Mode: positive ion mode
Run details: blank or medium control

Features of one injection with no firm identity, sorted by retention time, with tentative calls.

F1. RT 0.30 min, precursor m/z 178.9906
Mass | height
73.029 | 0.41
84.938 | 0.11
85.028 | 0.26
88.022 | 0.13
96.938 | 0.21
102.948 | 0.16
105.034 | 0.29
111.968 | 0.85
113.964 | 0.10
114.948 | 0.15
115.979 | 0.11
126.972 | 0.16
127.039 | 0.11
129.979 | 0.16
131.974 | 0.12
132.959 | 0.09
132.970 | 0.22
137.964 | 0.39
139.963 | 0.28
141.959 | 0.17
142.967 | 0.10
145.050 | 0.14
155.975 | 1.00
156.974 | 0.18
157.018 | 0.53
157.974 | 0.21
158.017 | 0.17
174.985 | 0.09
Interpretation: Likely inorganic or metal-containing ion.

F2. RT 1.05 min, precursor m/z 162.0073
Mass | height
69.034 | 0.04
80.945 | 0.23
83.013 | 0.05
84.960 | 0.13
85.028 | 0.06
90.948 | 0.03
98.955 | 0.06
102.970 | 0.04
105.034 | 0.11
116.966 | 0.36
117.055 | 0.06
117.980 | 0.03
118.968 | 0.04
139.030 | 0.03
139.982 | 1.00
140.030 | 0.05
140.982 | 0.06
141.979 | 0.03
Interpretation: Likely inorganic or metal-containing ion.

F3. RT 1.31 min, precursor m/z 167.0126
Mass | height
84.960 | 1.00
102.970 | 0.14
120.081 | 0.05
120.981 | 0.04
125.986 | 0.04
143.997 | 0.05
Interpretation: Likely inorganic or metal-containing ion.

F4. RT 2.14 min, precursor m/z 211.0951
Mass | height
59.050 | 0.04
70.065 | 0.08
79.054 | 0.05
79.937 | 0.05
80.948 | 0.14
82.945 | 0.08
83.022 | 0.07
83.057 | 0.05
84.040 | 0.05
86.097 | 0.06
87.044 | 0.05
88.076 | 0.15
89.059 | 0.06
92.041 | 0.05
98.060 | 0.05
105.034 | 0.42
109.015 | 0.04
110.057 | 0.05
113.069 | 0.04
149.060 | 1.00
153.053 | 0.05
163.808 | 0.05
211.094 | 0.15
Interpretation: Low-mass fragments fit 89.059 C4H9O2+, 88.076 C4H10NO+, 70.065 C4H8N+.

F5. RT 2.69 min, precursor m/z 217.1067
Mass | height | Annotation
55.055 | 0.11 | C4H7+
69.026 | 0.06 | 
80.948 | 0.87 | 
82.945 | 0.30 | 
83.049 | 0.12 | C5H7O+
87.044 | 0.07 | C4H7O2+
89.060 | 0.17 | C4H9O2+
90.976 | 0.25 | 
95.085 | 0.06 | C7H11+
101.060 | 0.09 | C5H9O2+
111.044 | 0.58 | C6H7O2+
122.068 | 0.07 | 
123.080 | 0.10 | C8H11O+ loss of C2H6O4
128.951 | 0.09 | 
129.054 | 0.14 | C6H9O3+ loss of C4H8O2
137.096 | 0.08 | C9H13O+ loss of CH4O4
155.070 | 1.00 | C8H11O3+ loss of C2H6O2
155.107 | 0.12 | C9H15O2+ loss of CH2O3
165.091 | 0.09 | 
172.952 | 0.09 | 
173.081 | 0.91 | C8H13O4+ loss of C2H4O
176.972 | 0.17 | 
183.102 | 0.10 | 
199.097 | 0.18 | C10H15O4+ loss of H2O
201.112 | 0.12 | 
217.107 | 0.71 | C10H17O5+ precursor
Interpretation: Ion C10H17O5+, likely [M+H]+ of C10H16O5; structure open.
Chance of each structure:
- Lactone G (AA-DEG), O=C1CCCCC(=O)OCCOCCO1 as [M+H]+ (0.19)
- bis(2-hydroxyethyl) hexanedioate, O=C(CCCCC(=O)OCCO)OCCO as [M+H-H2O]+ (0.18)
- 6-[2-(2-hydroxyethoxy)ethoxy]-6-oxohexanoic acid, O=C(O)CCCCC(=O)OCCOCCO as [M+H-H2O]+ (0.08)
- not listed (0.55)

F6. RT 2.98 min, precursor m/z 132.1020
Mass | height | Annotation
72.937 | 0.07 | 
79.018 | 0.03 | 
86.096 | 1.00 | C5H12N+ loss of CH2O2
87.100 | 0.05 | 
88.004 | 0.11 | 
88.023 | 0.15 | 
89.002 | 0.04 | 
97.009 | 0.04 | 
97.028 | 0.04 | 
99.003 | 0.04 | 
113.964 | 0.06 | 
115.964 | 0.03 | 
122.019 | 0.08 | 
132.102 | 0.04 | C6H14NO2+ precursor
Interpretation: [M+H]+ of C6H13NO2; a weak lead is Leucine, CC(C)CC(N)C(=O)O or something close to it. Likely class: Carboxylic acids and derivatives.
Chance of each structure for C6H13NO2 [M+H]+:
- Leucine, CC(C)CC(N)C(=O)O (0.66)
- Isoleucine, CCC(C)C(N)C(=O)O (0.08)
- not listed (0.26)

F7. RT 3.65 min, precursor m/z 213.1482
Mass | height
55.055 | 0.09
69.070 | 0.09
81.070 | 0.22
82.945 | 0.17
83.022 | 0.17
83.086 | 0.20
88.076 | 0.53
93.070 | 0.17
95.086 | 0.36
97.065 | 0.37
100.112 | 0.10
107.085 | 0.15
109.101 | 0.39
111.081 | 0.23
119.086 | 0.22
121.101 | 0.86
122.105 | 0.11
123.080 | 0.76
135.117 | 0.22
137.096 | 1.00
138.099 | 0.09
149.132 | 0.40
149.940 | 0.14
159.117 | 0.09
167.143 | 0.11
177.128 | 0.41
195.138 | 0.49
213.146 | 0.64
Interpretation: Losses from the precursor: H2O to 195.138, 2 H2O to 177.128, CH2O2 to 167.143, CH2O2 + H2O to 149.132. Low-mass fragments fit 149.132 C11H17+, 137.096 C9H13O+, 135.117 C10H15+, 123.080 C8H11O+, 121.101 C9H13+, 111.081 C7H11O+, 109.101 C8H13+, 107.085 C8H11+, 97.065 C6H9O+, 95.086 C7H11+, 93.070 C7H9+, 83.086 C6H11+, 81.070 C6H9+, 69.070 C5H9+, 55.055 C4H7+.

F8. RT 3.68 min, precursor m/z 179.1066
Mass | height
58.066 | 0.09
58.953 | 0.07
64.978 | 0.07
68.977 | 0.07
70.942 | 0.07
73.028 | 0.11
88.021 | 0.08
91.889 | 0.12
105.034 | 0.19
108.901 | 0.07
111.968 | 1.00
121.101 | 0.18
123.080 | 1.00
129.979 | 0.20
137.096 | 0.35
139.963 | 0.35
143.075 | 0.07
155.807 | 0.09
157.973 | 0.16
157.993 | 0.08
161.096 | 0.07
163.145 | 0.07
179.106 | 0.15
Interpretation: Ion C11H15O2+, likely [M+H]+ of C11H14O2; structure open.

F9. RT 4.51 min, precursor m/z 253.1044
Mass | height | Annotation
57.070 | 0.42 | C4H9+
60.045 | 0.31 | 
69.070 | 0.70 | C5H9+
80.948 | 0.33 | 
81.070 | 0.28 | C6H9+
83.086 | 0.72 | C6H11+
83.911 | 0.28 | 
87.044 | 0.40 | C4H7O2+
90.977 | 0.29 | 
95.085 | 0.52 | C7H11+
97.101 | 0.29 | C7H13+
101.060 | 0.40 | C5H9O2+
109.101 | 0.72 | C8H13+
111.117 | 0.34 | C8H15+
123.042 | 1.00 | C5H8NaO2+
123.080 | 0.53 | C8H11O+
123.116 | 0.37 | C9H15+
125.096 | 0.45 | C8H13O+
128.954 | 0.41 | 
135.117 | 0.51 | C10H15+
137.058 | 0.46 | C6H10NaO2+
137.097 | 0.33 | C9H13O+
159.117 | 0.52 | 
172.169 | 0.28 | 
186.912 | 0.32 | 
195.100 | 0.33 | 
212.237 | 0.76 | 
227.092 | 0.31 | 
Interpretation: Tentative composition C11H18NaO5+. The call may need more than this one scan.

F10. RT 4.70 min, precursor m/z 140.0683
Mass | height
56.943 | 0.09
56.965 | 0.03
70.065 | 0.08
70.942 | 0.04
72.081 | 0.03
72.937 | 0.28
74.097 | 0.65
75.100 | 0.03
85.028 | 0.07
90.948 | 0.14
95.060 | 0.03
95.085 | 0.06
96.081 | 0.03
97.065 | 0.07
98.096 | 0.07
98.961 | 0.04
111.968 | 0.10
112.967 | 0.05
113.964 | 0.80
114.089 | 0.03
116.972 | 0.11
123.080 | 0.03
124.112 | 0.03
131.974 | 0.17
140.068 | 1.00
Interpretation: Low-mass fragments fit 70.065 C4H8N+.

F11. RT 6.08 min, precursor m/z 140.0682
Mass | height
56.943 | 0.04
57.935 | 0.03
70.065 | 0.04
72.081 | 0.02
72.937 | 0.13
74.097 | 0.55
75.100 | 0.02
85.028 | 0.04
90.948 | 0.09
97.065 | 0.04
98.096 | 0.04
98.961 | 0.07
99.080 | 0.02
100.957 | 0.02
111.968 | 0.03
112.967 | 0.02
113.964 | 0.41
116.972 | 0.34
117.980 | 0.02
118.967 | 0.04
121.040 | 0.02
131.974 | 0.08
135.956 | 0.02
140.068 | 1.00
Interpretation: Low-mass fragments fit 70.065 C4H8N+.

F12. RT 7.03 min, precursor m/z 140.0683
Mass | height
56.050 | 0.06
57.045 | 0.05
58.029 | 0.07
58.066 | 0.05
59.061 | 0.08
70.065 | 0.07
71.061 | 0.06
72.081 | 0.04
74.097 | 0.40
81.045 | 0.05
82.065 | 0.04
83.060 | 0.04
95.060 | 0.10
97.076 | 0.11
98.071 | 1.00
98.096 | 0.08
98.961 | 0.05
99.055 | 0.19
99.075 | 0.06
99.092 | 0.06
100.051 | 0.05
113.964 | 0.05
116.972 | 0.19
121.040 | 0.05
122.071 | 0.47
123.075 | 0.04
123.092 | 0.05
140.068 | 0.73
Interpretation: Low-mass fragments fit 99.055 C4H7N2O+, 98.071 C4H8N3+, 95.060 C5H7N2+, 81.045 C4H5N2+, 71.061 C3H7N2+, 70.065 C4H8N+, 59.061 C2H7N2+, 58.066 C3H8N+, 58.029 C2H4NO+, 56.050 C3H6N+.

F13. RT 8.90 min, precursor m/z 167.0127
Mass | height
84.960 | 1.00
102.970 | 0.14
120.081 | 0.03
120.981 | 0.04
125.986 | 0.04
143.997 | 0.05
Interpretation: Likely inorganic or metal-containing ion.

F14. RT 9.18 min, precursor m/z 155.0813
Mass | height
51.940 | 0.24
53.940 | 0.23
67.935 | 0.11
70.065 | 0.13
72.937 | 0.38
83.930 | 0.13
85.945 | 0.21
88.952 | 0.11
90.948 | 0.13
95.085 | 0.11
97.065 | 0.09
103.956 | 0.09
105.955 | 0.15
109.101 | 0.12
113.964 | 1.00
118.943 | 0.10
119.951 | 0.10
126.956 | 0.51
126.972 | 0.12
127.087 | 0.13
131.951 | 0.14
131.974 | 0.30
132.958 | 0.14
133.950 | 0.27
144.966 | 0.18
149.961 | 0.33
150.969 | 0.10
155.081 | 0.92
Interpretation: Ion C7H11N2O2+, likely [M+H]+ of C7H10N2O2; structure open. Some main peaks are unassigned, so the spectrum may be mixed.
